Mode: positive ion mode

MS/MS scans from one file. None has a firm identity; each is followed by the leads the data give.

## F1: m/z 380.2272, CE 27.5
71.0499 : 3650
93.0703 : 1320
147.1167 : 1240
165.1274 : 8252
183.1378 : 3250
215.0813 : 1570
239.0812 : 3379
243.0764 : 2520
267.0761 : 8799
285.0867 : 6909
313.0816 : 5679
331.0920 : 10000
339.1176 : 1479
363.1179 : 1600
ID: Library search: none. Formula: undetermined. Fragments with one fitting formula: 165.1274 C11H17O+, 147.1167 C11H15+, 93.0703 C7H9+.

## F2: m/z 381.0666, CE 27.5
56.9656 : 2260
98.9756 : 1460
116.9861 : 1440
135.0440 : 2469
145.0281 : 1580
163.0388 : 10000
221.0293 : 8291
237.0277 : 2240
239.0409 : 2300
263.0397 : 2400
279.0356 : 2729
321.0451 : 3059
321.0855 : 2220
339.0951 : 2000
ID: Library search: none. Formula: undetermined. Precursor loses C2H4O2 to 321.0451.

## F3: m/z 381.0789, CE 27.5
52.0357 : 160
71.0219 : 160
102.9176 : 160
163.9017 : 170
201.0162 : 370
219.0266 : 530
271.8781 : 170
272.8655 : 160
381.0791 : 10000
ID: Fragments: 219.0266 C9H8NaO5+, 201.0162 C9H6NaO4+. Tentative composition C15H18NaO10+.

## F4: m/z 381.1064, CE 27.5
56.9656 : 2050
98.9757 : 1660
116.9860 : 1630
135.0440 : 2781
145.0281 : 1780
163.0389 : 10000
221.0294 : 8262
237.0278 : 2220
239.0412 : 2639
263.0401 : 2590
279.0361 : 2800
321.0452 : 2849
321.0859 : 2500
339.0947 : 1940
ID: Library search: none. Formula: undetermined. Precursor loses C2H4O2 to 321.0859.

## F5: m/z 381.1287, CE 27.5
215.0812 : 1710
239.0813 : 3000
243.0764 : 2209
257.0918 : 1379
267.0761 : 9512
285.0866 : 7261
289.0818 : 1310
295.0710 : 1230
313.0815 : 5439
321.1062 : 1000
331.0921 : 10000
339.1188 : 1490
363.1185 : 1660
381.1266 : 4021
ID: Likely formula C17H20N2O8 ([M+H]+, ion C17H21N2O8+).

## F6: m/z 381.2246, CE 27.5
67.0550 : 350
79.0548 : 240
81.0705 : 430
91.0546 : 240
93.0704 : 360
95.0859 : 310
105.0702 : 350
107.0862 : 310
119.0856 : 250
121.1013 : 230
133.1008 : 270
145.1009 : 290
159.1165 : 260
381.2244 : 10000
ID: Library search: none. Formula: undetermined. Fragments with one fitting formula: 159.1165 C12H15+, 145.1009 C11H13+, 133.1008 C10H13+, 119.0856 C9H11+, 105.0702 C8H9+, 95.0859 C7H11+, 93.0704 C7H9+, 79.0548 C6H7+.

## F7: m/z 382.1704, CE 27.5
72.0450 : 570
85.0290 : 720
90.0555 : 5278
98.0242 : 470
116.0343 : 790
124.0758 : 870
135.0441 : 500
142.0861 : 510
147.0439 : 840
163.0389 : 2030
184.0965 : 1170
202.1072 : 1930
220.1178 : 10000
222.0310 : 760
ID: [M+H]+ of C15H27NO10; a weak lead is CC(C)(COC1OC(CO)C(O)C(O)C1O)C(O)C(=O)NCCC(=O)O or something close to it. Likely class: Fatty Acyls.
Chance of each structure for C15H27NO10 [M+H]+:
  CC(C)(COC1OC(CO)C(O)C(O)C1O)C(O)C(=O)NCCC(=O)O (0.22)
  something else (0.78)

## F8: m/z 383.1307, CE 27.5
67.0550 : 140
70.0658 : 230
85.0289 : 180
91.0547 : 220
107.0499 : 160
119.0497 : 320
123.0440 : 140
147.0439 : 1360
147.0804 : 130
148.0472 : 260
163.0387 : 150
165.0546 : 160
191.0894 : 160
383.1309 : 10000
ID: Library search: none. Formula: undetermined. Fragments with one fitting formula: 123.0440 C7H7O2+, 91.0547 C7H7+, 85.0289 C4H5O2+. Commonly read as 91.0547 (benzyl or tropylium), though other structures fit.

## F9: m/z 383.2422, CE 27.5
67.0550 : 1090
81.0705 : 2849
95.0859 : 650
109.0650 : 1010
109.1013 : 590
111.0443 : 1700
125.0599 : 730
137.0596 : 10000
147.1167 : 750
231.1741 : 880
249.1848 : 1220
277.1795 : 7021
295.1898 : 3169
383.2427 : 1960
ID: Likely formula C21H34O6 ([M+H]+, ion C21H35O6+).

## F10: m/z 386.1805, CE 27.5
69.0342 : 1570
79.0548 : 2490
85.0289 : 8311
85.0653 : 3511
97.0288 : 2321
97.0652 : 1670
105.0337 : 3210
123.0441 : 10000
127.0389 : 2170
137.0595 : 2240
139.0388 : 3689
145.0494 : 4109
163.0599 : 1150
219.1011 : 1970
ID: Assigned ions: 123.0441 C7H7O2+, 85.0289 C4H5O2+. [M+NH4]+ of C18H24O8; a weak lead is CC(=CCOC(=O)c1ccccc1)COC1OC(CO)C(O)C(O)C1O or something close to it. Likely class: Fatty Acyls.

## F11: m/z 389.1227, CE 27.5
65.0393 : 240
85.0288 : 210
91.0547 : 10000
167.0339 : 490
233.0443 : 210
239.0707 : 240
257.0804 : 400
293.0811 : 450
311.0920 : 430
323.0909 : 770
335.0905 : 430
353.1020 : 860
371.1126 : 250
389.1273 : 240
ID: Peaks explained: 353.1020 C20H17O6+, 323.0909 C19H15O5+, 91.0547 C7H7+. [M+H-H2O]+ of C20H22O9; a weak lead is trichocarpin, O=C(OCc1ccccc1)c1cc(O)ccc1OC1OC(CO)C(O)C(O)C1O or something close to it.

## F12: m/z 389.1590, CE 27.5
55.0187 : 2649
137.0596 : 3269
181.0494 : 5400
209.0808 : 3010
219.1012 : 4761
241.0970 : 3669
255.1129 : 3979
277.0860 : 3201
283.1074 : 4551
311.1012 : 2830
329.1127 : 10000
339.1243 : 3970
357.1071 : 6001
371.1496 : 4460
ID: Peaks explained: 219.1012 C13H15O3+, 181.0494 C9H9O4+. The ion is C21H25O7+.

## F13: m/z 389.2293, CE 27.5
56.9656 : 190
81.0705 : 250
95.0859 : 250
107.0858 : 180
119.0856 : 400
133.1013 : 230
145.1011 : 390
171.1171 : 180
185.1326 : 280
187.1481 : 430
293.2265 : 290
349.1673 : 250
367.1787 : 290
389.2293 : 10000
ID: Tentative composition C21H34NaO5+.
Chance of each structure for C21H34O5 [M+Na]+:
  CC12CCC(O)CC1CCC1C2C(O)CC2(C)C1CCC2(O)C(=O)CO (0.10)
  something else (0.90)

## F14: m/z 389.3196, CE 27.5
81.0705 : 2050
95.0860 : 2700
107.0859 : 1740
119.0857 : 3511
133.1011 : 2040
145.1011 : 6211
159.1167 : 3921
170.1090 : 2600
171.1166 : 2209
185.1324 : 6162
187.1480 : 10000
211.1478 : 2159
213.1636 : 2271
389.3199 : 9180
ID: Tentative composition C29H41+.

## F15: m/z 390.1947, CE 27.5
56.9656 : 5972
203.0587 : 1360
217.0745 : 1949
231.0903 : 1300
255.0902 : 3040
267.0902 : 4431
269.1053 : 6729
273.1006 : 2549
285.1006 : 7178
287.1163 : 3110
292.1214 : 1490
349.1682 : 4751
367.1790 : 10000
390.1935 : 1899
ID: Reads as metal adduct ion.

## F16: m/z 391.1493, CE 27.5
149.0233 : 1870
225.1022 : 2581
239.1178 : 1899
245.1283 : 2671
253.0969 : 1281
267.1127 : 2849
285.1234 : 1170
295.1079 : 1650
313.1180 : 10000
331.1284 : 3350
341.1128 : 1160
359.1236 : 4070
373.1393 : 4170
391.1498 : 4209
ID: Likely formula C19H22N2O7 ([M+H]+, ion C19H23N2O7+).
Chance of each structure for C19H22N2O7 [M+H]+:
  Cc1c(C=O)[nH]c(Cc2[nH]c(C(=O)O)c(C)c2CCC(=O)O)c1CCC(=O)O (0.16)
  something else (0.84)

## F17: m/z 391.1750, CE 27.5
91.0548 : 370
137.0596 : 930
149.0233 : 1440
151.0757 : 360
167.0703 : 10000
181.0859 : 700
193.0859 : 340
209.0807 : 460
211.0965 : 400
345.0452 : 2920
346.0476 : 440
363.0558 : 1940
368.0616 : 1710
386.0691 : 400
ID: Tentative composition C21H27O7+.
Chance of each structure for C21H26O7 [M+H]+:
  COc1cc(C=CCO)ccc1OC(CO)Cc1cc(OC)c(O)c(OC)c1 (in silico) (0.09)
  COc1cc(CCC2CC(O)CC(c3cc(O)c(O)c(OC)c3)O2)ccc1O (0.04)
  something else (0.87)

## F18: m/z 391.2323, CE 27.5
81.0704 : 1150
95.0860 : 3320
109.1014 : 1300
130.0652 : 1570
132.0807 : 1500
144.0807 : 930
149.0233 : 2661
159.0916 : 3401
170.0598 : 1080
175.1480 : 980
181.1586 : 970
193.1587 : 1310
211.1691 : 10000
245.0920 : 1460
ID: Likely formula C19H34O8 ([M+H]+, ion C19H35O8+).

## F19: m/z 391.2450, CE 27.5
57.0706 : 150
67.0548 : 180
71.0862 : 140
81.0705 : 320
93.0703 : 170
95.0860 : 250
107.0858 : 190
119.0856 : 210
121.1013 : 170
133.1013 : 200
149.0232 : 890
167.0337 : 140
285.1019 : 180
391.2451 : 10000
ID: Likely formula C21H36O5 ([M+Na]+, ion C21H36NaO5+).

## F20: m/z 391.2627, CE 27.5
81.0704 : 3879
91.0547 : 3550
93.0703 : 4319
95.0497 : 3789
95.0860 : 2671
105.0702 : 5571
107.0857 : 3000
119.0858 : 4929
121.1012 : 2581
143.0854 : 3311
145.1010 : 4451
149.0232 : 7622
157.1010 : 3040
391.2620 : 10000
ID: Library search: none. Candidate ion formulas, none certain: C19H39N2O4S+ (96% of fragment height). Fragments with one fitting formula: 145.1010 C11H13+, 143.0854 C11H11+, 119.0858 C9H11+, 105.0702 C8H9+, 95.0497 C6H7O+, 93.0703 C7H9+, 91.0547 C7H7+, 81.0704 C6H9+. Commonly read as 91.0547 (benzyl or tropylium), though other structures fit.

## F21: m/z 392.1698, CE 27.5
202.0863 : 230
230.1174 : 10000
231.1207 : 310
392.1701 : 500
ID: Likely formula C20H25NO7 ([M+H]+, ion C20H26NO7+).

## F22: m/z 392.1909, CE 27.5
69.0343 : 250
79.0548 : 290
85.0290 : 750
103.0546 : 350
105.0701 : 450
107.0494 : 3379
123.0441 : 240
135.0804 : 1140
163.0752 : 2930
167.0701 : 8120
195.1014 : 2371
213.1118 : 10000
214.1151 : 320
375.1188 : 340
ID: [M+NH4]+ of C17H26O9; a weak lead is Dihydrosyringin, COc1cc(CCCO)cc(OC)c1OC1OC(CO)C(O)C(O)C1O or something close to it. Likely class: Organooxygen compounds.
Chance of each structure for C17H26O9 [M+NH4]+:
  Dihydrosyringin, COc1cc(CCCO)cc(OC)c1OC1OC(CO)C(O)C(O)C1O (0.60)
  something else (0.40)

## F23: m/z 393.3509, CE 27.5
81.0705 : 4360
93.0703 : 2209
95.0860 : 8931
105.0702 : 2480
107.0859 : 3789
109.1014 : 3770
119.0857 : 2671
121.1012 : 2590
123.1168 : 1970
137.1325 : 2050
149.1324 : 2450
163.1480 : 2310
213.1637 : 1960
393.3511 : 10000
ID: Tentative composition C29H45+.

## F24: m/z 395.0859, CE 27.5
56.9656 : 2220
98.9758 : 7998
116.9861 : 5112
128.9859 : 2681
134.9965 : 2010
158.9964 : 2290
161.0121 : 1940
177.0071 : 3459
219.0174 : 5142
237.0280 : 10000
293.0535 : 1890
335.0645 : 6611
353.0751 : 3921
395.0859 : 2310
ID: Reads as calcium adduct ion (CaC13H23O11+).

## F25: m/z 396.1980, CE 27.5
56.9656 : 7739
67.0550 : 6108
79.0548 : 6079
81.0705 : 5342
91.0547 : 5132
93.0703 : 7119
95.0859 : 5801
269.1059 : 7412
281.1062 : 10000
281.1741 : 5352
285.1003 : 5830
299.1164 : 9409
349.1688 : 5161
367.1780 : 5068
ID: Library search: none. Formula: undetermined. Fragments with one fitting formula: 95.0859 C7H11+, 93.0703 C7H9+, 91.0547 C7H7+, 79.0548 C6H7+. Commonly read as 91.0547 (benzyl or tropylium), though other structures fit.

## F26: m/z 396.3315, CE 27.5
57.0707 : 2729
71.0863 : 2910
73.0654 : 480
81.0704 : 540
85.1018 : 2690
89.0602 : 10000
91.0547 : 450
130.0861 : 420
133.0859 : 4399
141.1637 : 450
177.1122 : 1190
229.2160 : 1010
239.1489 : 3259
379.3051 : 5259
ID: Fragments: 379.3051 C20H43O6+, 89.0602 C4H9O2+. [M+NH4]+ of C20H42O6; a weak lead is 2-[2-[2-[2-(2-decoxyethoxy)ethoxy]ethoxy]ethoxy]ethanol, CCCCCCCCCCOCCOCCOCCOCCOCCO or something close to it. Likely class: Organooxygen compounds.
Chance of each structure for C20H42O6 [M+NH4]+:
  2-[2-[2-[2-(2-decoxyethoxy)ethoxy]ethoxy]ethoxy]ethanol, CCCCCCCCCCOCCOCCOCCOCCOCCO (0.52)
  CCCCC(C)CCCCOCCOCCOCCOCCOCCO (0.06)
  CCCCCCC(C)CCOCCOCCOCCOCCOCCO (0.05)
  CC(C)CCCCCCCOCCOCCOCCOCCOCCO (0.04)
  CCCCCC(C)CCCOCCOCCOCCOCCOCCO (0.04)
  something else (0.29)

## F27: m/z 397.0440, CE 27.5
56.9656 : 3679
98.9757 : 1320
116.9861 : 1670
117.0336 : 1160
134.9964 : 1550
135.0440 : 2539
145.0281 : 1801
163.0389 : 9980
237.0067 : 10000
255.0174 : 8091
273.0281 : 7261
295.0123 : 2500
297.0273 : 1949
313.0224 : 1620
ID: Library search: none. Formula: undetermined.

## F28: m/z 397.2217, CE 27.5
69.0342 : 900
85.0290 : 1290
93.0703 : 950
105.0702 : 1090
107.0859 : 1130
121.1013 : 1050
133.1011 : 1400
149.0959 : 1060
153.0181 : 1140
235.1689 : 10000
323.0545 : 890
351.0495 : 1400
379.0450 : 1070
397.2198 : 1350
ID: Likely formula C21H32O7 ([M+H]+, ion C21H33O7+). Likely class: Prenol lipids.

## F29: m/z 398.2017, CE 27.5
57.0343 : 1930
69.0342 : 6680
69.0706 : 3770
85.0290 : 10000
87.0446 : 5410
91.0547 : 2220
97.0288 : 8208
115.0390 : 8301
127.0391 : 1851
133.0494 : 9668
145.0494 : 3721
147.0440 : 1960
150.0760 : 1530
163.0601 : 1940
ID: Fragment formulas: 133.0494 C5H9O4+, 115.0390 C5H7O3+, 97.0288 C5H5O2+, 87.0446 C4H7O2+, 85.0290 C4H5O2+, 69.0342 C4H5O+. [M+NH4]+ of C16H28O10; a weak lead is 3-Methyl-3-butenyl apiosyl-(1->6)-glucoside, C=C(C)CCOC1OC(COC2OCC(O)(CO)C2O)C(O)C(O)C1O or something close to it.
Chance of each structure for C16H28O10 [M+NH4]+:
  3-Methyl-3-butenyl apiosyl-(1->6)-glucoside, C=C(C)CCOC1OC(COC2OCC(O)(CO)C2O)C(O)C(O)C1O (0.10)
  something else (0.90)
